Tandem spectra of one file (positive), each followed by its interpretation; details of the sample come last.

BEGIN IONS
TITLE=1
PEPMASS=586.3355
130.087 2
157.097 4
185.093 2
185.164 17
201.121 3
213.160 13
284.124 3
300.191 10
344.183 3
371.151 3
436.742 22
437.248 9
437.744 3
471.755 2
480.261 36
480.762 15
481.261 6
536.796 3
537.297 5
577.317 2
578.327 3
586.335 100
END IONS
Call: Low-mass fragments fit 130.087 C6H12NO2+. It comes off at 163 s.

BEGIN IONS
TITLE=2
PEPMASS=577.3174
110.073 8
129.104 20
157.137 39
159.115 37
185.130 62
186.132 17
187.107 27
189.088 8
207.097 33
227.135 11 C6H19N4O5+
229.156 13 C11H21N2O3+
240.137 16
254.149 100
255.152 13
272.159 68 C10H20N6O3+•
273.165 10
274.138 20 C9H18N6O4+•
325.221 10 C11H29N6O5+
343.235 13 C16H31N4O4+
353.219 33
393.198 10 C15H29N4O8+
422.239 10 C19H36NO9+
END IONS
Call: Ion C24H45N6O10+, likely [M+H]+ of C24H44N6O10; structure open. It comes off at 165 s.

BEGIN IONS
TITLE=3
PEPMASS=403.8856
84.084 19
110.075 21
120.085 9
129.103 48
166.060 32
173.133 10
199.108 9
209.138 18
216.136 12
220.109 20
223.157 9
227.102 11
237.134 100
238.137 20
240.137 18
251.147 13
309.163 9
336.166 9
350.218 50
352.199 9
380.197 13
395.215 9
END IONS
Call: Low-mass fragments fit 173.133 C13H17+, 129.103 C6H13N2O+. It comes off at 168 s.

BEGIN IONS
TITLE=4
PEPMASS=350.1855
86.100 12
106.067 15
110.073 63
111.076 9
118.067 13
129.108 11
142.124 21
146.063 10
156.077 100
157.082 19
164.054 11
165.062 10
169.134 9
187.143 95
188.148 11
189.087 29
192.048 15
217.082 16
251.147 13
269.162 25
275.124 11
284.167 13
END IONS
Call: Low-mass fragments fit 142.124 C8H16NO+. It comes off at 169 s.

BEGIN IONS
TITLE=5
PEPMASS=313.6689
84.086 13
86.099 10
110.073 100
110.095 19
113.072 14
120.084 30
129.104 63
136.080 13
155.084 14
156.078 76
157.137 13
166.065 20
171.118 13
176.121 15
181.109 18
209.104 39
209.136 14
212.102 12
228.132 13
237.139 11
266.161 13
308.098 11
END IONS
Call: Low-mass fragments fit 113.072 C5H9N2O+. It comes off at 170 s.

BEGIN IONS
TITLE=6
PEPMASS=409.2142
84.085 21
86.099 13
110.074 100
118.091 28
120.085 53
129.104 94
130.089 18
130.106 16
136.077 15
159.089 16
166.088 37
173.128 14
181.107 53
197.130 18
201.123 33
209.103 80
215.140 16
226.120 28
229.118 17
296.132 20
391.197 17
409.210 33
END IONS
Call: No confident match or formula. It comes off at 170 s.

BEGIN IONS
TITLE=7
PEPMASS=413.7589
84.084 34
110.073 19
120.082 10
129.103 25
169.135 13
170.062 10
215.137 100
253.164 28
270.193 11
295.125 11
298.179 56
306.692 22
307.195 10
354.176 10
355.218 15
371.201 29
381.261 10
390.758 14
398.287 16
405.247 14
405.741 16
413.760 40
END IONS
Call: Low-mass fragments fit 129.103 C6H13N2O+, 120.082 C8H10N+. It comes off at 172 s.

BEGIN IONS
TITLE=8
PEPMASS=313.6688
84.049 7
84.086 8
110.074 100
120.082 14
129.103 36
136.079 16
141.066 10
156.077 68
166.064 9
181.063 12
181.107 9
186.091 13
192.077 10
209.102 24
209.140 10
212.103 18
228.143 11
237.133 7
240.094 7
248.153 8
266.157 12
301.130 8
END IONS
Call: No confident match or formula. It comes off at 173 s.

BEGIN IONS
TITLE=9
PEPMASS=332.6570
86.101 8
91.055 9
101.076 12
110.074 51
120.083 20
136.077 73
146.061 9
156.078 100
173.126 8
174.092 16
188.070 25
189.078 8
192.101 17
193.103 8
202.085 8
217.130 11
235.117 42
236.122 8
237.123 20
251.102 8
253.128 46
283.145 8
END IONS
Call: Unknown. It comes off at 175 s.

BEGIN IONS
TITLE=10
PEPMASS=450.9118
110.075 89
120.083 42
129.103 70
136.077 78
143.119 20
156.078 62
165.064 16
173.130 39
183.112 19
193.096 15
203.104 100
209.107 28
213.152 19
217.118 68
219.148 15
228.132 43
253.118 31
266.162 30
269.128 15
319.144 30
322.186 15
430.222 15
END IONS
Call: Low-mass fragments fit 129.103 C6H13N2O+. It comes off at 176 s.

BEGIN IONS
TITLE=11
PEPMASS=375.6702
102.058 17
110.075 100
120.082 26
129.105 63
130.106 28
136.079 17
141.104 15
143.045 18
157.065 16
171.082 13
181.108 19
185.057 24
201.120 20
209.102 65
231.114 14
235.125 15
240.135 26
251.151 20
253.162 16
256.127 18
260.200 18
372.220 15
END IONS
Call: Low-mass fragments fit 143.045 C5H7N2O3+, 120.082 C8H10N+. Possible markers: 120.082 (phenylalanine immonium). It comes off at 177 s.

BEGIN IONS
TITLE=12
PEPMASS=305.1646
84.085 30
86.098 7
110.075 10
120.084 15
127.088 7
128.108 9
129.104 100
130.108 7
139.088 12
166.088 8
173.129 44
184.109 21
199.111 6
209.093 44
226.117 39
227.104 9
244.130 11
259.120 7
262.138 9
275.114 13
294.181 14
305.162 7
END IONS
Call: Low-mass fragments fit 139.088 C7H11N2O+, 128.108 C7H14NO+. It comes off at 178 s.

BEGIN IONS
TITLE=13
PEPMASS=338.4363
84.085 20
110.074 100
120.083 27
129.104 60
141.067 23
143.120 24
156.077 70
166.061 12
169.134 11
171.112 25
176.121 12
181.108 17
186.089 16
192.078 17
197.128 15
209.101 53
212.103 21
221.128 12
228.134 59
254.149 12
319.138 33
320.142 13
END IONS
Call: No confident match or formula. It comes off at 178 s.

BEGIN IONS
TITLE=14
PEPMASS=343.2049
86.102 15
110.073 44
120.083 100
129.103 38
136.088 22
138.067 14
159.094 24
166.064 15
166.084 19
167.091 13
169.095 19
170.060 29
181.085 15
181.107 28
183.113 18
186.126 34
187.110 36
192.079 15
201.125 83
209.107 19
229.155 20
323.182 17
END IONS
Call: Low-mass fragments fit 129.103 C6H13N2O+. It comes off at 180 s.

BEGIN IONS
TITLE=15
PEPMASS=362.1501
84.086 4
102.055 4 C4H8NO2+
110.075 9
120.083 7 C5H11FNO+
129.104 9
136.077 8
137.079 3
193.036 3
202.069 4
204.047 4 C11H7FNO2+
205.075 4
219.058 13 C11H8FN2O2+
220.058 4
221.075 15
233.073 4 C12H10FN2O2+
247.093 4
248.089 5
254.146 3
261.102 100 C17H13N2O+
262.105 20
318.160 29 C17H21FN3O2+ (loss of CO2)
319.165 5
END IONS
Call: Likely Levofloxacin, CC1COc2c(N3CCN(C)CC3)c(F)cc3c(=O)c(C(=O)O)cn1c23 (C18H20FN3O4, [M+H]+). It comes off at 181 s.
Candidates for C18H20FN3O4 [M+H]+, with the chance of each: 85% Levofloxacin, CC1COc2c(N3CCN(C)CC3)c(F)cc3c(=O)c(C(=O)O)cn1c23; 15% not listed

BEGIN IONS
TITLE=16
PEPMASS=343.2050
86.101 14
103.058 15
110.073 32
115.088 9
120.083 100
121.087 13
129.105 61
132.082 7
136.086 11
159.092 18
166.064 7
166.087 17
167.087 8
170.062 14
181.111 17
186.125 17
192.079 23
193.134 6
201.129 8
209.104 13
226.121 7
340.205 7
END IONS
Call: Low-mass fragments fit 132.082 C9H10N+. It comes off at 182 s.

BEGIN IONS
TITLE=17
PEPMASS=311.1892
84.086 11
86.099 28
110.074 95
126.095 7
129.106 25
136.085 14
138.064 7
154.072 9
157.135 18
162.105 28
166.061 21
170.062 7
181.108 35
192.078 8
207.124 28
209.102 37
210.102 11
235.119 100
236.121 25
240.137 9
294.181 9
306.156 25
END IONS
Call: No annotation. It comes off at 187 s.

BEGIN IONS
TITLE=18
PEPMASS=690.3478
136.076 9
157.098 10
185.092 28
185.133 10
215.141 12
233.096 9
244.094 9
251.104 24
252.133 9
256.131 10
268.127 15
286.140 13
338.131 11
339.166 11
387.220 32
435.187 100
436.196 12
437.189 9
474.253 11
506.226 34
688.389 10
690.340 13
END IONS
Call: Low-mass fragments fit 157.098 C7H13N2O2+, 136.076 C8H10NO+. It comes off at 190 s.

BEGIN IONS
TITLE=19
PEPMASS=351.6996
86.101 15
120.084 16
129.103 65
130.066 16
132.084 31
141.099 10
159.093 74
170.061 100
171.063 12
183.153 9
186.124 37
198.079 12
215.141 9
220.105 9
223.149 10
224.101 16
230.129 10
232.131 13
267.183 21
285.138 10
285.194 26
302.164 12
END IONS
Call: Low-mass fragments fit 130.066 C9H8N+. Possible markers: 130.066 (indole methylene). It comes off at 191 s.

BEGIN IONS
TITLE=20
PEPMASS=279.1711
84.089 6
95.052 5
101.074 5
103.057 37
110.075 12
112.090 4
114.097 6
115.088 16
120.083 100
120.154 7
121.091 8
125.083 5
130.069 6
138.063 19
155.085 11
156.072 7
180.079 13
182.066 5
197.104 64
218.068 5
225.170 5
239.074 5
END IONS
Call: Ion formula C15H23N2O3+; adduct and structure open. A better scan would help confirm this. Much of the strong signal is not assigned to this ion. It comes off at 195 s.

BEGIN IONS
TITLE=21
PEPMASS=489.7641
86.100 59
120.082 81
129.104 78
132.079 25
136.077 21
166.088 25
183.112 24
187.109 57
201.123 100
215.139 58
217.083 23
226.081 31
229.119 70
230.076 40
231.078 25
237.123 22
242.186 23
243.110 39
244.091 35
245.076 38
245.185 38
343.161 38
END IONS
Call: Low-mass fragments fit 120.082 C8H10N+. Possible markers: 120.082 (phenylalanine immonium). It comes off at 197 s.

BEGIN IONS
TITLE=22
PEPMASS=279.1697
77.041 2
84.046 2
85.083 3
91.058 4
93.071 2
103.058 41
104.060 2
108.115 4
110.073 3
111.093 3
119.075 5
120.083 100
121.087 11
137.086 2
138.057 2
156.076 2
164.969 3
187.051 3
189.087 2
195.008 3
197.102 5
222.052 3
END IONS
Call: Ion formula C15H23N2O3+; adduct and structure open. A better scan would help confirm this. Much of the strong signal is not assigned to this ion. It comes off at 199 s.

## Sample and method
Organism: Homo sapiens
Acquired on: maXis
Material: sputum
Method: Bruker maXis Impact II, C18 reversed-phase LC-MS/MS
Clinical group: cystic fibrosis
Extract: ethyl acetate and methanol
Project: Longitudinal CF Sputum Samples
